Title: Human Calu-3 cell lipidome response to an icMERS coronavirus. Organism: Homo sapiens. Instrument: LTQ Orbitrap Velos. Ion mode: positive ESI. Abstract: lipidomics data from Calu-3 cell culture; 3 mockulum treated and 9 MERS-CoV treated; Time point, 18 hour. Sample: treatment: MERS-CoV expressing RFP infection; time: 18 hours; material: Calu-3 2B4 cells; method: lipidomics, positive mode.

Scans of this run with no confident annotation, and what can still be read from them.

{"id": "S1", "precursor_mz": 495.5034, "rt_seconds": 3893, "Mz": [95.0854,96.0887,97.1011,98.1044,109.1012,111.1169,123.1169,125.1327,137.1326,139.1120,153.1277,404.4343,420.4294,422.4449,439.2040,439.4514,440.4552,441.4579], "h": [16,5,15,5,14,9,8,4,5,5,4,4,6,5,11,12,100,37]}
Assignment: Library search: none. No confident formula. Fragments with one fitting formula: 123.1169 C9H15+, 111.1169 C8H15+, 109.1012 C8H13+, 97.1011 C7H13+, 95.0854 C7H11+.

{"id": "S2", "precursor_mz": 421.4389, "z": "1+", "rt_seconds": 3894, "Mz": [95.0853,97.1009,99.0802,109.1010,111.1166,123.1167,125.1324,135.1171,137.1325,151.1483,165.1639,322.3471,323.3504,337.3455,365.3778,402.4189,403.4212,421.4407], "h": [100,75,11,75,42,45,12,4,20,8,4,25,18,14,5,13,5,32], "assignment": ["C7H11+","C7H13+","C6H11O+","C8H13+","C8H15+","C9H15+","C9H17+","C10H15+","C10H17+","C11H19+","C12H21+","","","C23H45O+ (C6H12 lost)","C25H49O+ (C4H8 lost)","","","C29H57O+ precursor"]}
Assignment: Likely formula C29H56O ([M+H]+, ion C29H57O+). Estimated probability 0.76.
Possible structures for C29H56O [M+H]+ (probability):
  nonacos-10-en-2-one, CCCCCCCCCCCCCCCCCCC=CCCCCCCCC(C)=O: 18%
  none of these: 82%

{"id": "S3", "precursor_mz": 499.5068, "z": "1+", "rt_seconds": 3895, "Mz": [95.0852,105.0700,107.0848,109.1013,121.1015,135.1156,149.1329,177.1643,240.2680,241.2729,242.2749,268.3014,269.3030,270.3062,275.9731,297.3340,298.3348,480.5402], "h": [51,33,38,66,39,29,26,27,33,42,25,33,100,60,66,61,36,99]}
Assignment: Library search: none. No confident formula. Fragments with one fitting formula: 149.1329 C11H17+, 121.1015 C9H13+, 109.1013 C8H13+, 105.0700 C8H9+, 95.0852 C7H11+.

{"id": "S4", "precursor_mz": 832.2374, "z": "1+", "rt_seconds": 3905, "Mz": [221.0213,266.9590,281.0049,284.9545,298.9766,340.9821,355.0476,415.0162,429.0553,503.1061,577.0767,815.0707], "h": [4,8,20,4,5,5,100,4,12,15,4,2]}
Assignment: Reads as siloxane background ion. A better scan would help confirm this. Estimated probability 0.93.

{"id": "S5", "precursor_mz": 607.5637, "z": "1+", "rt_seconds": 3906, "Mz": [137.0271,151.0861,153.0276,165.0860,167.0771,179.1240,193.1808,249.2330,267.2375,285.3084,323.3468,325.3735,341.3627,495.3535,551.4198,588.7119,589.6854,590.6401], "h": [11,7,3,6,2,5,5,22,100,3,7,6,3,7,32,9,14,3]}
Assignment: The ion is C39H75O4+. A better scan would help confirm this.

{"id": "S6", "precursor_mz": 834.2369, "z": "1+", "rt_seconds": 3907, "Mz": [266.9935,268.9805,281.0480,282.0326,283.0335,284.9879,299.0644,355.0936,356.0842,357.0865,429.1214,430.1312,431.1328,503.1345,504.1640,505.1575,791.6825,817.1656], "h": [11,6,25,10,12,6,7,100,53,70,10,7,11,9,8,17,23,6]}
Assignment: Reads as siloxane background ion. A better scan would help confirm this. Estimated probability 0.93.

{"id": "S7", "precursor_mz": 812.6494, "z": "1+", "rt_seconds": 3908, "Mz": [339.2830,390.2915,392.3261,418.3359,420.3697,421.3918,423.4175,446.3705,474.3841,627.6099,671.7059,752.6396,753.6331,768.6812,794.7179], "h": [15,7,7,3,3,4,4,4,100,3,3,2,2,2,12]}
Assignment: The ion is C47H91NO7P+. Class: Glycerophospholipids. A better scan would help confirm this. Estimated probability 0.97.

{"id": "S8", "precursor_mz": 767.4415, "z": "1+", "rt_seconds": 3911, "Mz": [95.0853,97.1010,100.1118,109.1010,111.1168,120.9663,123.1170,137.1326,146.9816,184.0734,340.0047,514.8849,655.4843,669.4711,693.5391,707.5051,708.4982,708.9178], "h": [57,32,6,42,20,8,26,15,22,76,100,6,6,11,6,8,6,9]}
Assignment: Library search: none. No confident formula. Fragments with one fitting formula: 137.1326 C10H17+, 123.1170 C9H15+, 111.1168 C8H15+, 109.1010 C8H13+, 100.1118 C6H14N+, 97.1010 C7H13+, 95.0853 C7H11+.

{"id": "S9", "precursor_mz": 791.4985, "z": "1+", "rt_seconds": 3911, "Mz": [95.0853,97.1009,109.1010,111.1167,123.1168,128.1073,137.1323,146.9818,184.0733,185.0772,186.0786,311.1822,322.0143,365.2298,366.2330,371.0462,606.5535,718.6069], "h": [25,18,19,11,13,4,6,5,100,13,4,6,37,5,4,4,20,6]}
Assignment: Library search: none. No confident formula. Fragments with one fitting formula: 137.1323 C10H17+, 123.1168 C9H15+, 111.1167 C8H15+, 109.1010 C8H13+, 97.1009 C7H13+, 95.0853 C7H11+.

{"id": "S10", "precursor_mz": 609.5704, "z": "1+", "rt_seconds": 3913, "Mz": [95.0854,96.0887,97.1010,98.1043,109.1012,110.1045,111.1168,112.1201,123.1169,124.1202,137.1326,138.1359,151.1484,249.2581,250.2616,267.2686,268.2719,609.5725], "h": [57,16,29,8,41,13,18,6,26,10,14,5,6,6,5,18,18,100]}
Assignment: Tentative composition C39H75O4+. The selected precursor is its M+2 isotope peak. Estimated probability 0.59.

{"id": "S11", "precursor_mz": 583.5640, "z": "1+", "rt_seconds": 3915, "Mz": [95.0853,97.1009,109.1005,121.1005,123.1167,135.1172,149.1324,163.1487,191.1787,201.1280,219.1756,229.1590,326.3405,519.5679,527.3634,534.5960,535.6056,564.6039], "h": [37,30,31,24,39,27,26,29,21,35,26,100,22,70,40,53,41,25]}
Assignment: Tentative composition C37H75O4+. A better scan would help confirm this.

{"id": "S12", "precursor_mz": 908.7881, "z": "1+", "rt_seconds": 3922, "Mz": [95.0853,97.1010,109.1010,121.1011,123.1168,133.1011,147.1169,184.0733,245.2262,263.2371,313.2737,337.2738,451.3775,467.3736,575.5035,593.5136,617.5131,635.5245], "h": [63,29,59,28,32,20,19,22,37,42,44,26,32,28,82,100,34,26], "assignment": ["C7H11+","C7H13+","C8H13+","C9H13+","C9H15+","C10H13+","C11H15+","C9H12O4+•","C18H29+","C18H31O+","C19H37O3+","C21H37O3+","C28H51O4+","C28H51O5+","C37H67O4+","C37H69O5+","","C39H71O6+"]}
Assignment: Tentative composition C55H106NO8+.

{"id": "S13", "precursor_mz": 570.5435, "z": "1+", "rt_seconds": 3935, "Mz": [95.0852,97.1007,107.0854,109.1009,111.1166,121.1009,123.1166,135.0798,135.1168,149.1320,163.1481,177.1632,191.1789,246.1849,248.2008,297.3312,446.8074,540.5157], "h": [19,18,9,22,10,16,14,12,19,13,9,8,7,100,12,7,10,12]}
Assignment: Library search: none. Formula candidates: C35H72NO4+ (score 0.86, explains 84%). The first would be C35H68O4 as [M+NH4]+. If C35H72NO4+: fragments: 248.2008 C16H26NO+, 191.1789 C14H23+, 177.1632 C13H21+, 163.1481 C12H19+, 149.1320 C11H17+, 135.1168 C10H15+, 135.0798 C9H11O+, 123.1166 C9H15+, 121.1009 C9H13+, 111.1166 C8H15+, 109.1009 C8H13+, 107.0854 C8H11+, 97.1007 C7H13+, 95.0852 C7H11+.

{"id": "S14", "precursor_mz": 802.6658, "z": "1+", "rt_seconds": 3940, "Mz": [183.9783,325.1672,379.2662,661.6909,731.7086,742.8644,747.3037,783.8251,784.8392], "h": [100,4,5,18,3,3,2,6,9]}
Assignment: The ion is C46H93NO7P+. A better scan would help confirm this.

{"id": "S15", "precursor_mz": 507.5114, "z": "1+", "rt_seconds": 3945, "Mz": [95.0853,97.1010,109.1011,111.1167,123.1169,125.0961,125.1326,135.1169,137.1327,139.1119,149.1326,153.1275,163.1482,181.1586,433.4411,453.4668,454.4707,507.5168], "h": [12,10,10,6,6,3,3,3,3,4,4,4,3,2,3,46,8,100], "assignment": ["C7H11+","C7H13+","C8H13+","C8H15+","C9H15+","C8H13O+","C9H17+","C10H15+","C10H17+","C9H15O+","C11H17+","C10H17O+","C12H19+","C12H21O+","C30H57O+ (C4H10O lost)","C30H61O2+ (C4H6 lost)","","C34H67O2+ precursor"]}
Assignment: Tentative composition C34H67O2+. Estimated probability 0.52.
